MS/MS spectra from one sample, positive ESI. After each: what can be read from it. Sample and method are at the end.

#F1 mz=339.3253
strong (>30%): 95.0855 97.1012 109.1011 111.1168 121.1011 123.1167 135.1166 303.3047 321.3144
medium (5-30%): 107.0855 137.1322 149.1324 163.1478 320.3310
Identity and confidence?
Precursor loses H2O to 321.3144, 2 H2O to 303.3047. Low-mass fragments fit 137.1322 C10H17+, 135.1166 C10H15+, 123.1167 C9H15+, 121.1011 C9H13+, 111.1168 C8H15+, 109.1011 C8H13+, 107.0855 C8H11+, 97.1012 C7H13+, 95.0855 C7H11+. No confident formula. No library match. It comes off at 2100 s.

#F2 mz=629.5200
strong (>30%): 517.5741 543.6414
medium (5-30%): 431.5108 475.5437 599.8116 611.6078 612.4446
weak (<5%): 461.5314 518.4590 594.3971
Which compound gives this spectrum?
Likely inorganic or metal-containing ion. It comes off at 2103 s.

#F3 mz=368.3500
strong (>30%): 368.3533 [C23H46NO2+ precursor]
medium (5-30%): 282.3153 [C19H40N+ (C4H6O2 lost)] 298.3103 [C19H40NO+ (C4H6O lost)] 310.3103 [C20H40NO+ (C3H6O lost)] 323.3306 [C22H43O+ (CH3NO lost)] 326.3412 [C21H44NO+ (C2H2O lost)] 340.3573 [C22H46NO+ (CO lost)] 350.3410 [C23H44NO+ (H2O lost)]
weak (<5%): 95.0854 [C7H11+] 97.1012 [C7H13+] 109.1010 [C8H13+] 112.0756 [C6H10NO+] 123.1169 322.3463 [C22H44N+ (CH2O2 lost)]
What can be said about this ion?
Ion formula probably C23H46NO2+. A better scan would help confirm this. It comes off at 2103 s.

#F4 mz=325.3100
strong (>30%): 307.2997 [C21H39O+ (H2O lost)] 325.3088 [C21H41O2+ precursor]
medium (5-30%): 95.0856 [C7H11+] 97.1012 [C7H13+] 109.1012 [C8H13+] 111.1169 [C8H15+] 123.1168 [C9H15+] 289.2886 [C21H37+ (2 H2O lost)]
weak (<5%): 113.0961 [C7H13O+] 121.1013 [C9H13+] 125.0962 [C8H13O+] 135.1168 [C10H15+] 139.1116 [C9H15O+] 149.1322 [C11H17+]
Which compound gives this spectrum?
Ion C21H41O2+, likely [M+H]+ of C21H40O2; structure open. Class: Fatty Acyls. It comes off at 2106 s.

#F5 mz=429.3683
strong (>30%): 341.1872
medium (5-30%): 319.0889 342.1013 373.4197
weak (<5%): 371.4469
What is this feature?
Ion formula probably C27H50NaO2+. Another ion of the same compound would help confirm this. Much of the strong signal is not assigned to this ion. It comes off at 2109 s.

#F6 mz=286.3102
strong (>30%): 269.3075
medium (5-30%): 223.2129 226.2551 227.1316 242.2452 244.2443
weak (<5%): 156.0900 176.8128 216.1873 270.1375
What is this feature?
Ion formula probably C18H40NO+. It comes off at 2113 s.

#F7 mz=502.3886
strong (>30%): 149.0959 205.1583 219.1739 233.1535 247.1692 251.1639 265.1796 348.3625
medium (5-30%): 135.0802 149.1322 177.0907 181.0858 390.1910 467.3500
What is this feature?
Ranked ion formulas (unconfirmed): C31H52NO4+ (score 0.87, explains 96%). If C31H52NO4+: fragments: 467.3500 C31H47O3+, 348.3625 C24H46N+, 265.1796 C16H25O3+, 251.1639 C15H23O3+, 247.1692 C16H23O2+, 233.1535 C15H21O2+, 219.1739 C15H23O+, 205.1583 C14H21O+, 181.0858 C10H13O3+, 177.0907 C11H13O2+, 149.1322 C11H17+, 149.0959 C10H13O+, 135.0802 C9H11O+. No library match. It comes off at 2116 s.

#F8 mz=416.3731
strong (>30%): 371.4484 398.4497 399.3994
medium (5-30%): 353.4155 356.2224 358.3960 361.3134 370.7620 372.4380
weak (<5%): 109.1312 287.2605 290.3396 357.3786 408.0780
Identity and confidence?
Ion formula probably C24H50NO4+. A better scan would help confirm this. Much of the strong signal is not assigned to this ion. It comes off at 2119 s.

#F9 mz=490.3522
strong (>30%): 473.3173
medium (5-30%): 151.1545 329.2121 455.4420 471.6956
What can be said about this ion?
Ion formula probably C29H48NO5+. It comes off at 2121 s.

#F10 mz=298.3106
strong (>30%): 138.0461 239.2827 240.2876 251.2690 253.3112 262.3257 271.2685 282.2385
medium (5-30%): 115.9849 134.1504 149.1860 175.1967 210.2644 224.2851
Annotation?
Ion formula probably C19H40NO+. Much of the strong signal is not assigned to this ion. It comes off at 2128 s.

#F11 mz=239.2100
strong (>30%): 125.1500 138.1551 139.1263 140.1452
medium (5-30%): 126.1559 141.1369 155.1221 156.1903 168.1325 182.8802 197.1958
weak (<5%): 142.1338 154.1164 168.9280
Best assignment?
Ion formula C14H27N2O+; adduct and structure open. A better scan would help confirm this. Much of the strong signal is not assigned to this ion. It comes off at 2134 s.

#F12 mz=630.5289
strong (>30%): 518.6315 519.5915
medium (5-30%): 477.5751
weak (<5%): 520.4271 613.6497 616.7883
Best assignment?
Likely inorganic or metal-containing ion. It comes off at 2136 s.

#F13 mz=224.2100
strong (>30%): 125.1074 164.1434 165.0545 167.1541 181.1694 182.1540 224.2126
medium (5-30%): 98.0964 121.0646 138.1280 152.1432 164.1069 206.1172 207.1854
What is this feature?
Low-mass fragments fit 167.1541 C10H19N2+, 152.1432 C10H18N+. No confident formula. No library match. It comes off at 2137 s.

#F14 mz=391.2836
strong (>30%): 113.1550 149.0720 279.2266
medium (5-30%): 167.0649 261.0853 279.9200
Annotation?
Ion formula probably C24H39O4+. A better scan would help confirm this. Much of the strong signal is not assigned to this ion. It comes off at 2140 s.

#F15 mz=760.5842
strong (>30%): 184.1258
medium (5-30%): 281.0899 505.3238 575.7950 619.6379 742.8000 743.8191
weak (<5%): 283.2032 [C13H32O4P+] 431.2718 504.3575 701.7429
What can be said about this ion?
A weak lead: PC 34:1, C42H83NO8P, [M]+. It comes off at 2144 s.

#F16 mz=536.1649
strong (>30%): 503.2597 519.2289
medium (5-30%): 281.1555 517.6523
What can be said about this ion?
Likely siloxane background ion. A better scan would help confirm this. It comes off at 2147 s.

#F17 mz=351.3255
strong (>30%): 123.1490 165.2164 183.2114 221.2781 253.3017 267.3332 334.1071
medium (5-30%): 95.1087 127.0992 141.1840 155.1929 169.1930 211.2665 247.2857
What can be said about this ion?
Ion formula C23H43O2+; adduct and structure open. A better scan would help confirm this. Much of the strong signal is not assigned to this ion. It comes off at 2148 s.

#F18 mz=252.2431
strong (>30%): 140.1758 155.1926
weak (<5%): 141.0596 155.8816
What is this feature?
Ion formula C15H30N3+; adduct and structure open. A better scan would help confirm this. Much of the strong signal is not assigned to this ion. It comes off at 2155 s.

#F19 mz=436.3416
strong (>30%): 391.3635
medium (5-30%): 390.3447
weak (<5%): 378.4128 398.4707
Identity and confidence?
Ion formula C26H46NO4+; adduct and structure open. A better scan would help confirm this. Much of the strong signal is not assigned to this ion. It comes off at 2157 s.

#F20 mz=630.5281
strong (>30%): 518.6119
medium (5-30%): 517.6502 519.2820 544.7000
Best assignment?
Likely inorganic or metal-containing ion. It comes off at 2161 s.

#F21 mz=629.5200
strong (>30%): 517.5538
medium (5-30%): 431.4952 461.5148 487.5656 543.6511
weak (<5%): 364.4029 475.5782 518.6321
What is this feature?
Likely inorganic or metal-containing ion. It comes off at 2162 s.

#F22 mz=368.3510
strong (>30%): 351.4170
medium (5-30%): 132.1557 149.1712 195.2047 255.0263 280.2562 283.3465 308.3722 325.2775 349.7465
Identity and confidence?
Ion formula probably C23H46NO2+. A better scan would help confirm this. Much of the strong signal is not assigned to this ion. It comes off at 2166 s.

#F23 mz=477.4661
strong (>30%): 95.0856 [C7H11+] 109.1012 [C8H13+] 123.1168 [C9H15+] 151.1481 [C11H19+]
medium (5-30%): 97.1012 [C7H13+] 111.1169 [C8H15+] 121.1010 [C9H13+] 125.1327 [C9H17+] 127.1118 [C8H15O+] 135.1169 [C10H15+] 137.1324 [C10H17+] 149.1324 [C11H17+] 163.1482 [C12H19+] 165.1635 [C12H21+]
What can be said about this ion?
Ion formula probably C32H61O2+. It comes off at 2171 s.

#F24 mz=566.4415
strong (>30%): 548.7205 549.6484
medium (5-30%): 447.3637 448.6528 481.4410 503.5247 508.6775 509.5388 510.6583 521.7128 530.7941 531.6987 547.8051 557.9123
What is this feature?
Ion formula probably C33H60NO6+. A better scan would help confirm this. Much of the strong signal is not assigned to this ion. It comes off at 2176 s.

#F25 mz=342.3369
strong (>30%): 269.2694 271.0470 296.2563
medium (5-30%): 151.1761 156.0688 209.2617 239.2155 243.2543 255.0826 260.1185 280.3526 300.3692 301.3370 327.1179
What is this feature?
Ion formula C21H44NO2+; adduct and structure open. A better scan would help confirm this. Much of the strong signal is not assigned to this ion. It comes off at 2179 s.

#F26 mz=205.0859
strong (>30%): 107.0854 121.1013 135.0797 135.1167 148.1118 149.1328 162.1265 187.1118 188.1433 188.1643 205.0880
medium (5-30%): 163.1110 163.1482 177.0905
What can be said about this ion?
Ion formula C12H13O3+; adduct and structure open. A better scan would help confirm this. It comes off at 2182 s.

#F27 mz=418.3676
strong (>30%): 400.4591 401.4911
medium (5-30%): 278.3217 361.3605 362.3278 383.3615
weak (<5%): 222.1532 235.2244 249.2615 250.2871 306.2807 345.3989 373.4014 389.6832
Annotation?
Ion formula probably C27H48NO2+. Much of the strong signal is not assigned to this ion. It comes off at 2185 s.

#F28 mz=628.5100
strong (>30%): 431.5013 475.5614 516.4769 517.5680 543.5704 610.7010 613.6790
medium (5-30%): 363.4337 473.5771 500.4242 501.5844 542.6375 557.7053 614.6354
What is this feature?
Likely inorganic or metal-containing ion. It comes off at 2188 s.

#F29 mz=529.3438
strong (>30%): 417.2185 [C24H34O4P+] 473.2816 [C28H42O4P+ (C4H8 lost)]
medium (5-30%): 361.1562 [C20H26O4P+] 529.3424 [C32H50O4P+ precursor]
Which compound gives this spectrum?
Ion formula probably C32H50O4P+. It comes off at 2190 s.

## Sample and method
Sample origin: Homo sapiens
Mass spectrometer: LTQ Orbitrap Velos
Study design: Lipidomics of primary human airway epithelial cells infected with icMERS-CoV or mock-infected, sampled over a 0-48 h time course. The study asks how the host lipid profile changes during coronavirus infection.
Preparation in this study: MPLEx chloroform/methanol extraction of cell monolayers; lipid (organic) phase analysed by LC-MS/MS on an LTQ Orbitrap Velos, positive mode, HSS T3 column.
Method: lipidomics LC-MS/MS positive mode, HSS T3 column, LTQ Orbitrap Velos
Material: primary human airway epithelial cells
Treatment: icMERS-CoV infection
Time: 48 h
Data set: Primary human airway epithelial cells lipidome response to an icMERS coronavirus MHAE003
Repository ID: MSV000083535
